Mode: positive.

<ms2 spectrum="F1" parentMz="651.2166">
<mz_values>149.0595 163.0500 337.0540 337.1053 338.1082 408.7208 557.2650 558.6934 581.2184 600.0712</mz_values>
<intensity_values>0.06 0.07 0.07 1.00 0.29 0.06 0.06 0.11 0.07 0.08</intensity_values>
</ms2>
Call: Tentative composition C36H36NaO10+. A better scan would help confirm this. RT 11.4 min.
Peaks: m/z 149.0595 C9H9O2+ | m/z 581.2184 C35H33O8+ loss of CH3NaO2

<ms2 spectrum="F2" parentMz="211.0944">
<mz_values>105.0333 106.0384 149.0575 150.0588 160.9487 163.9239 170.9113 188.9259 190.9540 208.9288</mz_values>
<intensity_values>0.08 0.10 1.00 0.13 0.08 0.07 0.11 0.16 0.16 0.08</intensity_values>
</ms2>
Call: Tentative composition C9H16NaO4+. This spectrum alone may not be enough to confirm it. RT 11.4 min.
Peaks: m/z 105.0333 C7H5O+ loss of C2H11NaO3 | m/z 149.0575 C7H10NaO2+ loss of C2H6O2

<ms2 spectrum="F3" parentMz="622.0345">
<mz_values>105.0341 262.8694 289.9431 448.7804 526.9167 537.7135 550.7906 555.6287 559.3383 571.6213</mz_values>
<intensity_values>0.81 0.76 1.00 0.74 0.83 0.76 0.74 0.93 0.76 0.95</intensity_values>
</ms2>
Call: Reads as inorganic or metal-containing ion. RT 11.5 min.

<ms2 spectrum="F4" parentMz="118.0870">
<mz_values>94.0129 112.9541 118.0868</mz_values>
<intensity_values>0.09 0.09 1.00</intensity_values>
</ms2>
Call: Tentative composition C5H12NO2+. A better scan would help confirm this. RT 11.5 min.

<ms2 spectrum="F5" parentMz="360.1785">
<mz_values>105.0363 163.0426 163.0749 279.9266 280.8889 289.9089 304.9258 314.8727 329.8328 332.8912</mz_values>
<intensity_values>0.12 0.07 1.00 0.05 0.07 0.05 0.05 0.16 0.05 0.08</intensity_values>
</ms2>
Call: The ion is C20H26NO5+. A better scan would help confirm this. RT 11.5 min.
Peaks: m/z 163.0749 C10H11O2+ loss of C10H15NO3

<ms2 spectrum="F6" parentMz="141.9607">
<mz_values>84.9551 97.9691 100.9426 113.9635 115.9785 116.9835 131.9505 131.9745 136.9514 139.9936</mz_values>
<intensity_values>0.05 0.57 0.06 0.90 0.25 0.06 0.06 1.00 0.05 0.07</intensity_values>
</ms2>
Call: Reads as inorganic or metal-containing ion. RT 11.6 min.

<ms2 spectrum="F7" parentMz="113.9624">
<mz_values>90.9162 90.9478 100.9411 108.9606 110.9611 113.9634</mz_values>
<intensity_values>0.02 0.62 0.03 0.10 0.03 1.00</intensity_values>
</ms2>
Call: Reads as inorganic or metal-containing ion. A better scan would help confirm this. RT 11.8 min.

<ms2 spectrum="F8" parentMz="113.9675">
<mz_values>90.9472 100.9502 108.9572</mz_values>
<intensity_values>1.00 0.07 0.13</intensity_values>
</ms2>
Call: Reads as inorganic or metal-containing ion. A better scan would help confirm this. RT 11.8 min.

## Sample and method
MS platform: maXis
Run type: blank
Project: Danone fermentation study
Tags: fecal, fermentation, fermented foods
